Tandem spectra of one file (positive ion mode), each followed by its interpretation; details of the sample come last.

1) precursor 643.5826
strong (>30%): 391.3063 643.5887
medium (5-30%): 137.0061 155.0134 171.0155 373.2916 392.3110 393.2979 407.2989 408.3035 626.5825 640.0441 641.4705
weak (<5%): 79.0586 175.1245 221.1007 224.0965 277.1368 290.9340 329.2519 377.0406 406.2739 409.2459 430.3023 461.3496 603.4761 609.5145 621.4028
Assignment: Tentative formulas, best first: C39H79O6+ 0.37. Elutes at 5.8 min.

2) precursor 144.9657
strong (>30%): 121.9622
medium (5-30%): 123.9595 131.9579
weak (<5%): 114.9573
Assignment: Reads as inorganic or metal-containing ion. Elutes at 6.7 min.

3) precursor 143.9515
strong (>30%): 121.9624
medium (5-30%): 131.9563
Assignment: Reads as inorganic or metal-containing ion. Elutes at 6.7 min.

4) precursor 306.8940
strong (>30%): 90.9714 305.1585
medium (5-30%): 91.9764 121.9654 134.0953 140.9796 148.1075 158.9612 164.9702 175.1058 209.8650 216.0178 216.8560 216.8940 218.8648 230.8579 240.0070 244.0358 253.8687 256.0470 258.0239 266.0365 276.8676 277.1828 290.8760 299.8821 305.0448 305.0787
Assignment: Reads as inorganic or metal-containing ion. A better scan would help confirm this. Elutes at 7.5 min.

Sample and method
Sample origin: Homo sapiens
MS platform: maXis
Study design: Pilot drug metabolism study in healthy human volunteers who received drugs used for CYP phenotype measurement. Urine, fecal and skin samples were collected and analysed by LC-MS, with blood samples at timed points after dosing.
Run type: standard
Project: DrugMetabolism
Keywords: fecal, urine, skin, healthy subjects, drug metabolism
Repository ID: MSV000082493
